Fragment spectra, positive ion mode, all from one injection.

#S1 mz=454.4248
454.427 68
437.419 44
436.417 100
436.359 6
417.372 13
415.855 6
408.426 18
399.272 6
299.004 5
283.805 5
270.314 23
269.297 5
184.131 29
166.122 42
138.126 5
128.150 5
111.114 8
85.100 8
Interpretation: [M+H]+ of C28H55NO3; a weak lead is 10-(octadecylamino)-10-oxodecanoic acid, CCCCCCCCCCCCCCCCCCNC(=O)CCCCCCCCC(=O)O or something close to it. Class: Fatty Acyls. Retention 5.9 min.
Candidates for C28H55NO3 [M+H]+, with the chance of each: 10-(octadecylamino)-10-oxodecanoic acid, CCCCCCCCCCCCCCCCCCNC(=O)CCCCCCCCC(=O)O (0.61) | none of these (0.39)
Fragment ions: 85.100: C6H13+ | 138.126: C9H16N+ | 166.122: C10H16NO+ | 184.131: C10H18NO2+ | 270.314: C18H40N+ | 436.417: C28H54NO2+ loss of H2O | 454.427: precursor

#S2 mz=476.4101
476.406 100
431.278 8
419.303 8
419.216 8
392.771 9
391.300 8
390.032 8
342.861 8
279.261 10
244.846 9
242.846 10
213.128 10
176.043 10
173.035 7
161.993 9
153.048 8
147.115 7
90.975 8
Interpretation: Ion formula probably C28H55NNaO3+. Another ion of the same compound would help confirm this. Retention 5.9 min.

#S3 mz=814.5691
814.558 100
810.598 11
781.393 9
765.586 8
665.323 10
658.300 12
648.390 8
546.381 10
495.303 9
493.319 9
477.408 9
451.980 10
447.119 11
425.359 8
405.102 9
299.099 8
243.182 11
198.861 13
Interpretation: Ion formula probably C46H82NNaO7P+. Another ion of the same compound would help confirm this. Retention 5.9 min.

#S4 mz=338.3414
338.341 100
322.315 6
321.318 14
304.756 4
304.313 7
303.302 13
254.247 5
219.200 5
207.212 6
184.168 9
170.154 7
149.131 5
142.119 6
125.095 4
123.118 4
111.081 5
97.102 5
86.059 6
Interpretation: Likely the lipid FA 22:1 amide (C22H43NO, [M+H]+). Retention 5.9 min.
Fragment ions: 86.059: C4H8NO+ | 97.102: C7H13+ | 111.081: C7H11O+ | 123.118: C9H15+ | 125.095: C8H13O+ | 149.131: C11H17+ | 170.154: C10H20NO+ | 184.168: C11H22NO+ | 207.212: C15H27+ | 254.247: C16H32NO+ loss of C6H12 | 303.302: C22H39+ loss of H2O + NH3 | 321.318: C22H41O+ loss of NH3 | 338.341: precursor

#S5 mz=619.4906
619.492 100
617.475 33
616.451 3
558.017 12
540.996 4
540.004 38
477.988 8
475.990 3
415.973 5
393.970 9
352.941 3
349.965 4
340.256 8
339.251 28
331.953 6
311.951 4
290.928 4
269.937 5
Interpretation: Ion formula probably C36H68NaO6+. Another ion of the same compound would help confirm this. Retention 5.9 min.

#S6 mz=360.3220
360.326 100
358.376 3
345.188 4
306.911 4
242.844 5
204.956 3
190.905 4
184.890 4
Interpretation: Composition C22H43NNaO+; not identified further. Another ion of the same compound would help confirm this. Retention 5.9 min.

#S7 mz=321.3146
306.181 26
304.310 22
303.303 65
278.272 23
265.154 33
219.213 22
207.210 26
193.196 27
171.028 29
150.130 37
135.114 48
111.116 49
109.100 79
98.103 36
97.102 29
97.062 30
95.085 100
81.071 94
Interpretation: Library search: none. Candidate ion formulas, none certain: C22H41O+ (score 0.93, explains 56%). Under C22H41O+: fragments: 303.303 C22H39+, 207.210 C15H27+, 193.196 C14H25+, 111.116 C8H15+, 109.100 C8H13+, 97.102 C7H13+, 95.085 C7H11+, 81.071 C6H9+. Losses from the precursor: H2O to 303.303. Retention 5.9 min.

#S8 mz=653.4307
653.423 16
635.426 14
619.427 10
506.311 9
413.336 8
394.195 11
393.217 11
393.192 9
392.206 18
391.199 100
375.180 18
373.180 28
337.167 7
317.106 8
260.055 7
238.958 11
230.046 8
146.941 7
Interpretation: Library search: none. Candidate ion formulas, none certain: C35H62N2O7P+ (score 0.09, explains 91%). Retention 6.0 min.

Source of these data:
Organism or sample type: Homo sapiens
Acquired on: maXis
Preparation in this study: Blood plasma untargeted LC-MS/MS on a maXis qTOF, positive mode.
Sample: clinical group: after antibiotics; time: 360 min after dosing; method: LC-MS/MS positive mode maXis; material: blood plasma; treatment: probe drugs (omeprazole, dextromethorphan, caffeine, midazolam)
Dataset: INN - Drug Metabolism Blood
Tags: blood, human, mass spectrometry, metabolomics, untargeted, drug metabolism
